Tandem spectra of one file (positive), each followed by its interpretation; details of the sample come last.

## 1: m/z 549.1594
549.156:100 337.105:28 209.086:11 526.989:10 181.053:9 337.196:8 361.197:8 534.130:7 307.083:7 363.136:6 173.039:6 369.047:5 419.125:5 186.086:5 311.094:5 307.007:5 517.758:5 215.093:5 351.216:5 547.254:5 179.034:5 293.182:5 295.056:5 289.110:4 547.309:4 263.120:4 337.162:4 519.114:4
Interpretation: Tentative composition C24H30NaO13+. This scan alone may not settle the call. RT = 197 s

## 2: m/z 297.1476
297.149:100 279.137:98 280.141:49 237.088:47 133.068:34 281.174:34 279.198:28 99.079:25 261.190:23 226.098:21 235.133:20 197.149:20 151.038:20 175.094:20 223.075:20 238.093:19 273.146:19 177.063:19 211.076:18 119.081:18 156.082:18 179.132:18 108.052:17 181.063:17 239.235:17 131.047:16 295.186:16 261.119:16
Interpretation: Tentative composition C19H21O3+. Some main peaks are unassigned, so the spectrum may be mixed. RT = 198 s

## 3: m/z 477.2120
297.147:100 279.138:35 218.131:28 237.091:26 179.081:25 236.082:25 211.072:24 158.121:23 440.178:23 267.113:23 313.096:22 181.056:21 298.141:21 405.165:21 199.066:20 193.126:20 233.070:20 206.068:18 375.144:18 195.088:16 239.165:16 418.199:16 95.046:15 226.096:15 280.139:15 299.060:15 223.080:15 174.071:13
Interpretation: Ion formula C25H33O9+; adduct and structure open. This scan alone may not settle the call. Some main peaks are unassigned, so the spectrum may be mixed. RT = 198 s

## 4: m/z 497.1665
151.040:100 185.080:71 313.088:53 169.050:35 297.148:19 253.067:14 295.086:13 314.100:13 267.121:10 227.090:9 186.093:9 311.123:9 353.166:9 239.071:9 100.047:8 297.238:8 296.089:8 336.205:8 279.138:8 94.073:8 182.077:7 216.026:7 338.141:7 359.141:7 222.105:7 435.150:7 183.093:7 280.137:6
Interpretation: C23H29O12+; most likely C23H28O12 as [M+H]+. No structure assigned. Confidence 0.81. RT = 199 s.
Peak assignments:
  m/z 151.040 C8H7O3+
  m/z 169.050 C8H9O4+
  m/z 185.080 C9H13O4+
  m/z 227.090 C11H15O5+
  m/z 239.071 C15H11O3+
  m/z 267.121 C14H19O5+
  m/z 279.138 C19H19O2+
  m/z 297.148 C19H21O3+
Possible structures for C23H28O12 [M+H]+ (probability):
  COc1cc(C(=O)OCC2OC(Oc3cc(OC)c(OC)c(OC)c3)C(O)C(O)C2O)ccc1O (0.14)
  none of these (0.86)

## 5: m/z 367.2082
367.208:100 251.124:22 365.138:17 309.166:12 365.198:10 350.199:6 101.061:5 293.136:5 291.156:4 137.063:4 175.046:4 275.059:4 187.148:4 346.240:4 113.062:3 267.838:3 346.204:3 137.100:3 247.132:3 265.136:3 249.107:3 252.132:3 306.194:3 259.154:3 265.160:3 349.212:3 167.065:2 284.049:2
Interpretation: Tentative composition C18H32NaO6+. RT = 201 s

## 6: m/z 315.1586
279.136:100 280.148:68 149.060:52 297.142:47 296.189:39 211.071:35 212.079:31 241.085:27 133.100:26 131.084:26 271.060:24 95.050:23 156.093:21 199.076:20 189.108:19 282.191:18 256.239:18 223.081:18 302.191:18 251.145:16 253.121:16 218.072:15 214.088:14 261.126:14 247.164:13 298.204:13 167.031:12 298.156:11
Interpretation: C19H23O4+; most likely C19H22O4 as [M+H]+. No structure assigned. Confidence 0.84. RT = 205 s.
Peak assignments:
  m/z 95.050 C6H7O+
  m/z 131.084 C10H11+ (C9H12O4 lost)
  m/z 133.100 C10H13+ (C9H10O4 lost)
  m/z 149.060 C9H9O2+ (C10H14O2 lost)
  m/z 199.076 C13H11O2+ (C6H12O2 lost)
  m/z 241.085 C15H13O3+ (C4H10O lost)
  m/z 253.121 C17H17O2+ (C2H6O2 lost)
  m/z 261.126 C19H17O+ (3 H2O lost)
  m/z 279.136 C19H19O2+ (2 H2O lost)
Possible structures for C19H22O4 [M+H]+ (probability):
  Neocryptotanshinone, CC(CO)C1=C(O)c2ccc3c(c2C(=O)C1=O)CCCC3(C)C (0.38)
  CC12CCC3c4ccc(O)c(C(=O)O)c4CCC3C1CCC2=O (0.07)
  none of these (0.55)

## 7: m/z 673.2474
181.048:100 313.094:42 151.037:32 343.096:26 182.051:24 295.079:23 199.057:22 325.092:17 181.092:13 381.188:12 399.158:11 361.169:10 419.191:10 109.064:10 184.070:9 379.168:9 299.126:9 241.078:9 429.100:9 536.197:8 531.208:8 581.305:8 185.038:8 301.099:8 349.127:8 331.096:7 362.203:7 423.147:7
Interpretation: C34H41O14+; most likely C34H40O14 as [M+H]+. No structure assigned. Class: Tannins. This scan alone may not settle the call. Confidence 0.82. RT = 210 s.
Peak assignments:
  m/z 109.064 C7H9O+
  m/z 181.048 C9H9O4+
  m/z 295.079 C14H15O7+
  m/z 299.126 C18H19O4+
  m/z 301.099 C24H13+
  m/z 313.094 C14H17O8+
  m/z 325.092 C15H17O8+
  m/z 331.096 C21H15O4+
  m/z 343.096 C22H15O4+
  m/z 349.127 C18H21O7+
  m/z 361.169 C13H29O11+
  m/z 381.188 C20H29O7+
  m/z 399.158 C26H23O4+
  m/z 419.191 C19H31O10+
  m/z 423.147 C17H27O12+
  m/z 429.100 C18H21O12+
  m/z 531.208 C24H35O13+ (C10H6O lost)

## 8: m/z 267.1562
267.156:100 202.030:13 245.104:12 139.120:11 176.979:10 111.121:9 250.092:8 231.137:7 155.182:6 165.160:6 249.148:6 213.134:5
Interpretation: Tentative composition C13H24NaO4+. This scan alone may not settle the call. RT = 212 s

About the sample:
Organism or sample type: Homo sapiens
Instrument: maXis
Preparation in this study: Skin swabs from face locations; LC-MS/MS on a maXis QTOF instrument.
Treatment: Colgate facial cleanser
Material: facial skin swab
Time: day 1, 24 hours after first use
Project: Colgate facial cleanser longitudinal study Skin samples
Tags: Facial cleanser, skin, temporal
Accession: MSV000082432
